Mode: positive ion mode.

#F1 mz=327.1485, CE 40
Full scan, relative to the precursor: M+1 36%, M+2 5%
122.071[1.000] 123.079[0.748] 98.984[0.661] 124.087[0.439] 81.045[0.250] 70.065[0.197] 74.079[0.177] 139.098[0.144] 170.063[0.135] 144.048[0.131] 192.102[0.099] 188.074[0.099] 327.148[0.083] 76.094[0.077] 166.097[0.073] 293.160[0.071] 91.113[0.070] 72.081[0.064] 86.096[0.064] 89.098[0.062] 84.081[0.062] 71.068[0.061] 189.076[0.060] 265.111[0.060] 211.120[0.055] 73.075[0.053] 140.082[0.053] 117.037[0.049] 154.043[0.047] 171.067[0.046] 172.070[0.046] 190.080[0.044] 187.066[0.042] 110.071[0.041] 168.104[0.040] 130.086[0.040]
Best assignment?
Fragments with one fitting formula: 166.097 C8H12N3O+, 140.082 C6H10N3O+, 139.098 C6H11N4+, 124.087 C6H10N3+, 122.071 C6H8N3+, 86.096 C5H12N+, 84.081 C5H10N+, 81.045 C4H5N2+, 72.081 C4H10N+, 70.065 C4H8N+. Commonly read as 70.065 (proline immonium), though other structures fit. Formula: undetermined. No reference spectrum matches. Elutes at 4.6 min.

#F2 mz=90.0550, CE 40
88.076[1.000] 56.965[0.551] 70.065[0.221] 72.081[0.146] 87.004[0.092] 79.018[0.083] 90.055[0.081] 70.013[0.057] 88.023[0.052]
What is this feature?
Formula: undetermined. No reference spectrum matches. The spectrum may be mixed. Elutes at 4.6 min.

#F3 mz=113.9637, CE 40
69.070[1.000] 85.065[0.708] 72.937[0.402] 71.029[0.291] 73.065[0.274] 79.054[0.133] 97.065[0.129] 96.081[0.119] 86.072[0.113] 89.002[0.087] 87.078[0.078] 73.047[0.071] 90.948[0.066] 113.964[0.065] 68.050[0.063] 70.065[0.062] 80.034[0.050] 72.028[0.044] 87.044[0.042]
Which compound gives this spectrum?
Formula: undetermined. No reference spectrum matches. The spectrum may be mixed. Elutes at 4.6 min.

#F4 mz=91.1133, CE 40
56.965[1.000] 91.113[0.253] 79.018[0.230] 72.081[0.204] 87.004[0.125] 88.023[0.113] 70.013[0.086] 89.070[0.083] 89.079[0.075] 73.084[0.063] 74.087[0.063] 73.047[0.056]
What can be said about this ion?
Formula: undetermined. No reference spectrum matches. The spectrum may be mixed. Elutes at 4.6 min.

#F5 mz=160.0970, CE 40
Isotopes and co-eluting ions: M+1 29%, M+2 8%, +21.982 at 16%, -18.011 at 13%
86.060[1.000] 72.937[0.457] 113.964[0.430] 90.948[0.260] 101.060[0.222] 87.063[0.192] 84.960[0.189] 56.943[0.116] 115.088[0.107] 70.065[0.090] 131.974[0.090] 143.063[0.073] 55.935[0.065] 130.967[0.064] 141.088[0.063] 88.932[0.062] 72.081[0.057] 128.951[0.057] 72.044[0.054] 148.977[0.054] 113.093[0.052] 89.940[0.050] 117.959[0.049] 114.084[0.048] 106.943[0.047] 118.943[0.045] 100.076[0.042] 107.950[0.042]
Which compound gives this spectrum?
Fragments with one fitting formula: 101.060 C5H9O2+, 86.060 C4H8NO+, 72.081 C4H10N+, 72.044 C3H6NO+, 70.065 C4H8N+. Formula: undetermined. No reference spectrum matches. Elutes at 4.6 min.

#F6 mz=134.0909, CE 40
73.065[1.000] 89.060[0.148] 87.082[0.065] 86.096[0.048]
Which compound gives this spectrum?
Fragments with one fitting formula: 89.060 C4H9O2+. Formula: undetermined. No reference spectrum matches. The spectrum may be mixed. Elutes at 4.6 min.

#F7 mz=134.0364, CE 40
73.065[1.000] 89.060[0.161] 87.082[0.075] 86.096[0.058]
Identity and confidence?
Fragments with one fitting formula: 73.065 C4H9O+. Formula: undetermined. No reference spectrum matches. The spectrum may be mixed. Elutes at 4.6 min.

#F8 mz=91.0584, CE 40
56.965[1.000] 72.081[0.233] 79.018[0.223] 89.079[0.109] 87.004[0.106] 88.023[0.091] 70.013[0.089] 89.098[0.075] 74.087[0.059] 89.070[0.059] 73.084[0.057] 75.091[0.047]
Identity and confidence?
Ion formula probably C3H8NO2+. What was isolated is the M+1 isotope of that ion. The spectrum may be mixed. Elutes at 4.6 min.

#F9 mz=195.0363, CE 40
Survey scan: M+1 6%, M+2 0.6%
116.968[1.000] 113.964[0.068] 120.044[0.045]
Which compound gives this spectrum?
Reads as inorganic or metal-containing ion. Confidence 0.80. Elutes at 4.6 min.

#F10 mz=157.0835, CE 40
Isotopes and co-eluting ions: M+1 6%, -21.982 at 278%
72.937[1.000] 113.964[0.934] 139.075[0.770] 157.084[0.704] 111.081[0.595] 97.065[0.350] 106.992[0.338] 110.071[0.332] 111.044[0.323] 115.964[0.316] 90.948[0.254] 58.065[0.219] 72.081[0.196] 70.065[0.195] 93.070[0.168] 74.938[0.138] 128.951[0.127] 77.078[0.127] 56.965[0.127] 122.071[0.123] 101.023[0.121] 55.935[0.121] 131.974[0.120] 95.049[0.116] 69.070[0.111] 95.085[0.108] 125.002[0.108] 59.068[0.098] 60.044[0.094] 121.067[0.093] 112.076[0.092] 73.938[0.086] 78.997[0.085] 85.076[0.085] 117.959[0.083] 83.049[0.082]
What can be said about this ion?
Fragments with one fitting formula: 112.076 C6H10NO+, 111.044 C6H7O2+, 110.071 C5H8N3+, 85.076 C4H9N2+, 83.049 C5H7O+. Commonly read as 110.071 (histidine immonium), though other structures fit. Formula: undetermined. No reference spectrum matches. Elutes at 4.6 min.

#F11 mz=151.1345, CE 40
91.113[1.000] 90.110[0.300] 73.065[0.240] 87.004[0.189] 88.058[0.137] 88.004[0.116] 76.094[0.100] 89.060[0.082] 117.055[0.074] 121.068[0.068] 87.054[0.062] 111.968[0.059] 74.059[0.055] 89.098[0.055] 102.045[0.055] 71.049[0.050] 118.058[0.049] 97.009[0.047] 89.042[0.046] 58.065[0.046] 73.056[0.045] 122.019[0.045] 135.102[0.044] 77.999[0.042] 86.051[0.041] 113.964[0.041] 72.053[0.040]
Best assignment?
Neutral losses: C2H4O2 to 91.113. Formula: undetermined. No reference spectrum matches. Elutes at 4.6 min.

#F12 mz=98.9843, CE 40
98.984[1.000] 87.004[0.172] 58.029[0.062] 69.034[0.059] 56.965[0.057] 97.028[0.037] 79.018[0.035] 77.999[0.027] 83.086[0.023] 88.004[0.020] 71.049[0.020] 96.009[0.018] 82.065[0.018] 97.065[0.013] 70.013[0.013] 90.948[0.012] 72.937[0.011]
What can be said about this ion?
Formula: undetermined. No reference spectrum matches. The spectrum may be mixed. Elutes at 4.6 min.

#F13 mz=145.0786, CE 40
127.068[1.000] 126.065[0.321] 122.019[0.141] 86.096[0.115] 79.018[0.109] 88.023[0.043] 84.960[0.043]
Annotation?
Neutral losses: H2O to 127.068. Fragments with one fitting formula: 86.096 C5H12N+. Formula: undetermined. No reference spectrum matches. The spectrum may be mixed. Elutes at 4.6 min.

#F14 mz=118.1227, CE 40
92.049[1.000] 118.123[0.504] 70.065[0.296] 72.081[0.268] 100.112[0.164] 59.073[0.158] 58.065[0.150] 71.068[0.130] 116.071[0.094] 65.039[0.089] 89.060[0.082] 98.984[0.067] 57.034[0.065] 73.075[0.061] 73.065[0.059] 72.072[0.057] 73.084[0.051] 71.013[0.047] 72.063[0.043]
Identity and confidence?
C6H16NO+; most likely C6H15NO as [M+H]+. No structure assigned. The spectrum may be mixed. Elutes at 4.6 min.

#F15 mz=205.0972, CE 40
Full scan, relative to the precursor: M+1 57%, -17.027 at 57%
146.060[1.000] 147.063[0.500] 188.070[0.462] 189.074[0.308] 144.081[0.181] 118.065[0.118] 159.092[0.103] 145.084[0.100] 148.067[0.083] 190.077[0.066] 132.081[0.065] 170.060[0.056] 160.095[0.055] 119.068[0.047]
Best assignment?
Neutral losses: NH3 to 188.070, CH2O2 to 159.092. Fragments with one fitting formula: 159.092 C10H11N2+, 144.081 C10H10N+, 132.081 C9H10N+, 118.065 C8H8N+. Formula: undetermined. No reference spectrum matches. Elutes at 4.6 min.

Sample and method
Organism: Caenorhabditis elegans
Extract: Unfractionated
Method: positive mode
Treatment: heat shock
Study: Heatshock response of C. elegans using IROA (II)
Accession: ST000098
